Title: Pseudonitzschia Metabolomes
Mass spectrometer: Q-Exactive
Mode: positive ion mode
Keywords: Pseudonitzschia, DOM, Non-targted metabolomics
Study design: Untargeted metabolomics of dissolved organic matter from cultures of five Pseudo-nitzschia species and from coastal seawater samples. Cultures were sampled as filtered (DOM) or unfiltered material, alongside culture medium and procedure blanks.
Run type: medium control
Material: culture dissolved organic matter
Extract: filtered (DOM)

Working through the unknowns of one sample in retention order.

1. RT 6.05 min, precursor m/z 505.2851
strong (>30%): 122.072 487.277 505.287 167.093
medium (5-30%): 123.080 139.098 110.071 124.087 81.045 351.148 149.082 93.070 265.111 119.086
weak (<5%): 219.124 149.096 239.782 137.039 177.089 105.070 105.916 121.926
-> Fragments with one fitting formula: 167.093 C7H11N4O+, 149.082 C7H9N4+, 139.098 C6H11N4+, 124.087 C6H10N3+, 122.072 C6H8N3+, 119.086 C9H11+, 110.071 C5H8N3+, 93.070 C7H9+, 81.045 C4H5N2+.

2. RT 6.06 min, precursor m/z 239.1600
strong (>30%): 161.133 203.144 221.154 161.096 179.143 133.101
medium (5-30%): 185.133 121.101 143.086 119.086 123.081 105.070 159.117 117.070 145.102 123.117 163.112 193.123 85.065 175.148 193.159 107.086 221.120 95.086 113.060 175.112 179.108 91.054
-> Unknown.

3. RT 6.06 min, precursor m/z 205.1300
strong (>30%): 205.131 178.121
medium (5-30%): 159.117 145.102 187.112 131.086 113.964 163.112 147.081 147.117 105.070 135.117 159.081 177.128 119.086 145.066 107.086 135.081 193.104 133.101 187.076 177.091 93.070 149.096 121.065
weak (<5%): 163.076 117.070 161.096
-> Fragments with one fitting formula: 135.117 C10H15+, 107.086 C8H11+, 93.070 C7H9+.

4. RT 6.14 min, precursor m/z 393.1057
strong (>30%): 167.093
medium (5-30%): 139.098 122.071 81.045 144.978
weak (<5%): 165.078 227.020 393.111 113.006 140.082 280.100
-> Candidate ion formulas, none certain: C17H21N4O3S2+ 0.61. The first would be C17H20N4O3S2 as [M+H]+. Under C17H21N4O3S2+: fragment formulas: 167.093 C7H11N4O+, 144.978 C5H5OS2+, 139.098 C6H11N4+, 122.071 C6H8N3+, 81.045 C4H5N2+.

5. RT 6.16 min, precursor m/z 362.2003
strong (>30%): 298.201 [C16H28NO4+ loss of CH4OS]
medium (5-30%): 362.200 [C17H32NO5S+ (precursor)] 280.191 [C16H26NO3+ loss of CH6O2S] 110.060 [C6H8NO+] 118.050 [C4H8NO3+] 344.190 [C17H30NO4S+ loss of H2O] 192.069 [C7H14NO3S+] 100.040 [C4H6NO2+]
weak (<5%): 210.080 [C7H16NO4S+] 128.071 [C6H10NO2+] 262.180 238.181
-> Likely formula C17H31NO5S ([M+H]+, ion C17H32NO5S+). This ion alone may not settle the call. Confidence 0.79.

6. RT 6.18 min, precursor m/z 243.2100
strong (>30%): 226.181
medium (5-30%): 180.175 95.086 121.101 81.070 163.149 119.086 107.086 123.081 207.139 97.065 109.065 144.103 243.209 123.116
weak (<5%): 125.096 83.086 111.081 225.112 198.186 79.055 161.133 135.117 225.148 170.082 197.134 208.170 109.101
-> Fragments with one fitting formula: 163.149 C12H19+, 121.101 C9H13+, 119.086 C9H11+, 107.086 C8H11+, 95.086 C7H11+, 81.070 C6H9+.

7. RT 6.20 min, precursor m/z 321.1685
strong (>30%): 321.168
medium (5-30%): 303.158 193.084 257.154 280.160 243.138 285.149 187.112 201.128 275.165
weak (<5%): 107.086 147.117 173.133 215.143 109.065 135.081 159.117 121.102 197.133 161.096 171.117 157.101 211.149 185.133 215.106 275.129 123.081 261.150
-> Neutral losses: H2O to 303.158, 2 H2O to 285.149. Fragments with one fitting formula: 173.133 C13H17+, 171.117 C13H15+, 159.117 C12H15+, 157.101 C12H13+, 147.117 C11H15+, 135.081 C9H11O+, 123.081 C8H11O+, 121.102 C9H13+, 109.065 C7H9O+, 107.086 C8H11+.

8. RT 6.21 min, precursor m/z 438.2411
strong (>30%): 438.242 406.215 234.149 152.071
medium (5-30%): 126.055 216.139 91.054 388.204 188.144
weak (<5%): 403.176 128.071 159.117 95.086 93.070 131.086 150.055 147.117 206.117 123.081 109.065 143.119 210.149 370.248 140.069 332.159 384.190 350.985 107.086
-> Neutral losses: CH4O to 406.215. Fragments with one fitting formula: 152.071 C8H10NO2+, 126.055 C6H8NO2+, 91.054 C7H7+. Candidate ion formulas, none certain: C23H37NO5P+ 0.16.

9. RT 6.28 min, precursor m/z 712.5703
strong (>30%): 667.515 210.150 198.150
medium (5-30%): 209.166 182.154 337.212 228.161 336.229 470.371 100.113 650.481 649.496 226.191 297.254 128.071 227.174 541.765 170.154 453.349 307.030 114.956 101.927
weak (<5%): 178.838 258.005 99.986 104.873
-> Fragments with one fitting formula: 170.154 C10H20NO+, 128.071 C6H10NO2+, 100.113 C6H14N+.

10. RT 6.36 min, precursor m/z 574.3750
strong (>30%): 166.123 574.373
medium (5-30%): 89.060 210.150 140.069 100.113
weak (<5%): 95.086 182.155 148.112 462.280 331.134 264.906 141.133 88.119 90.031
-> Candidate ion formulas, none certain: C33H52NO7+ 0.62. Under C33H52NO7+: main product ions: 210.150 C12H20NO2+, 182.155 C11H20NO+, 166.123 C10H16NO+, 148.112 C10H14N+, 100.113 C6H14N+, 95.086 C7H11+.

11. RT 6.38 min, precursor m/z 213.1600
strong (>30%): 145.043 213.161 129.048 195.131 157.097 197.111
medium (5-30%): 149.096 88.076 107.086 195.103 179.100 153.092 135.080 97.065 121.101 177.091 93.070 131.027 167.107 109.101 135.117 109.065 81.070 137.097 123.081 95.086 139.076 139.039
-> Best ion formula, uncertain: C11H21N2O2+. This spectrum alone may not be enough to confirm it.

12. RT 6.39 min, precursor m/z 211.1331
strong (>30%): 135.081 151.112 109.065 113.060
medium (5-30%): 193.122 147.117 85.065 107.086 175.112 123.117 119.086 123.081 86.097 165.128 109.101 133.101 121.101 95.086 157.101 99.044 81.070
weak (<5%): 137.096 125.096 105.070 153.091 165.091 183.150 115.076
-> Neutral losses: H2O to 193.122, 2 H2O to 175.112, C2H4O2 to 151.112, CH2O2 + H2O to 147.117. Fragments with one fitting formula: 165.128 C11H17O+, 151.112 C10H15O+, 147.117 C11H15+, 135.081 C9H11O+, 133.101 C10H13+, 123.117 C9H15+, 123.081 C8H11O+, 121.101 C9H13+, 119.086 C9H11+, 113.060 C6H9O2+, 109.101 C8H13+, 109.065 C7H9O+, 107.086 C8H11+, 99.044 C5H7O2+, 95.086 C7H11+, 86.097 C5H12N+, 85.065 C5H9O+, 81.070 C6H9+.

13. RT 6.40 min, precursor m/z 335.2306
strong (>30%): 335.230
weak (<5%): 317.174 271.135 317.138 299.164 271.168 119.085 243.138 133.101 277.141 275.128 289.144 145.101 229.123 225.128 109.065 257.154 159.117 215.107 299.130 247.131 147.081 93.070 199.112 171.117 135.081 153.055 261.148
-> The ion is C17H32N2NaO3+. This ion alone may not settle the call.

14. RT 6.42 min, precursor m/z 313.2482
strong (>30%): 198.149 [C11H20NO2+] 226.144 [C12H20NO3+ loss of C5H13N] 170.154 [C10H20NO+]
medium (5-30%): 313.248 [C17H33N2O3+ (precursor)] 98.097 [C6H12N+] 116.107 [C6H14NO+] 81.070 [C6H9+] 88.112 [C5H14N+]
weak (<5%): 295.238 [C17H31N2O2+ loss of H2O] 99.081 [C6H11O+] 85.065 123.081
-> Likely formula C17H32N2O3 ([M+H]+, ion C17H33N2O3+). Confidence 0.86.
Ranked candidates for C17H32N2O3 [M+H]+: CCCCCNC(=O)CCCCC(=O)NCCCCCC=O (in silico), p=0.11; none of these, p=0.89

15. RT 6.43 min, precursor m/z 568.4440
strong (>30%): 568.444 [C30H58N5O5+ (precursor)] 210.149 [C12H20NO2+] 128.107 [C7H14NO+] 198.149 [C11H20NO2+] 371.302 [C19H39N4O3+]
medium (5-30%): 255.169 [C11H21N5O2+•] 314.280 [C17H36N3O2+] 170.154 [C10H20NO+] 209.165 [C12H21N2O+] 100.112 [C6H14N+] 83.086 [C6H11+] 550.434 [C30H56N5O4+ loss of H2O] 424.317 [C23H42N3O4+] 354.275 [C19H36N3O3+] 297.254 [C17H33N2O2+] 540.445 481.339 [C25H45N4O5+ loss of C5H13N] 140.069 [C5H8N4O+•] 227.176 [C12H23N2O2+]
weak (<5%): 133.086 88.112 [C5H14N+] 226.191 [C12H24N3O+] 182.154 [C11H20NO+] 180.173 254.249 [C16H32NO+] 228.160 [C12H22NO3+] 128.071 [C6H10NO2+] 89.060
-> Likely formula C30H57N5O5 ([M+H]+, ion C30H58N5O5+). Confidence 0.88.

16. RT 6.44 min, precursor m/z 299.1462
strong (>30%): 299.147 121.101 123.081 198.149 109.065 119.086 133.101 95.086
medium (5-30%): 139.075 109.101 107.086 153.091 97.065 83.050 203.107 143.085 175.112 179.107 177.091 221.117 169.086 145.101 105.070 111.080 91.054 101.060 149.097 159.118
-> Fragments with one fitting formula: 159.118 C12H15+, 149.097 C10H13O+, 145.101 C11H13+, 143.085 C11H11+, 133.101 C10H13+, 123.081 C8H11O+, 121.101 C9H13+, 119.086 C9H11+, 111.080 C7H11O+, 109.101 C8H13+, 109.065 C7H9O+, 107.086 C8H11+, 105.070 C8H9+, 101.060 C5H9O2+, 97.065 C6H9O+, 95.086 C7H11+, 91.054 C7H7+, 83.050 C5H7O+. Commonly read as 91.054 (benzyl or tropylium), though other structures fit.

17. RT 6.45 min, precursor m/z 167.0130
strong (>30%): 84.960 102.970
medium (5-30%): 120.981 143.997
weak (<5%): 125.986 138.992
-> Likely inorganic or metal-containing ion. Confidence 0.80.

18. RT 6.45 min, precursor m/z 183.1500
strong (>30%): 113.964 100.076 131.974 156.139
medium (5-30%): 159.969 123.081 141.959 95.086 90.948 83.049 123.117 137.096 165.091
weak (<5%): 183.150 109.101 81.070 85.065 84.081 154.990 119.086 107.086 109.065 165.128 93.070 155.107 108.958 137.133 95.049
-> Likely formula C10H18N2O ([M+H]+, ion C10H19N2O+). Some main peaks are unassigned, so the spectrum may be mixed.

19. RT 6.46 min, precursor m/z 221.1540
strong (>30%): 221.154 [C14H21O2+ (precursor)] 174.985 203.143 [C14H19O+ loss of H2O] 203.107 161.133 [C12H17+ loss of C2H4O2] 163.112 [C11H15O+ loss of C3H6O] 198.001 161.096 [C11H13O+ loss of C3H8O] 175.148 [C13H19+ loss of CH2O2] 119.086 [C9H11+] 175.112 [C12H15O+ loss of C2H6O] 133.101 [C10H13+ loss of C4H8O2] 179.144 [C12H19O+ loss of C2H2O]
medium (5-30%): 159.117 [C12H15+ loss of C2H6O2] 135.117 [C10H15+ loss of C4H6O2] 105.070 [C8H9+] 107.086 [C8H11+] 93.070 [C7H9+] 123.081 [C8H11O+ loss of C6H10O] 145.101 [C11H13+ loss of C3H8O2] 147.117 [C11H15+ loss of C3H6O2] 95.049 [C6H7O+] 121.101 [C9H13+] 95.086 [C7H11+] 185.132 [C14H17+ loss of 2 H2O] 147.081 [C10H11O+ loss of C4H10O] 157.101 [C12H13+ loss of C2H8O2] 109.065 [C7H9O+]
-> The ion is C14H21O2+. Confidence 1.00.
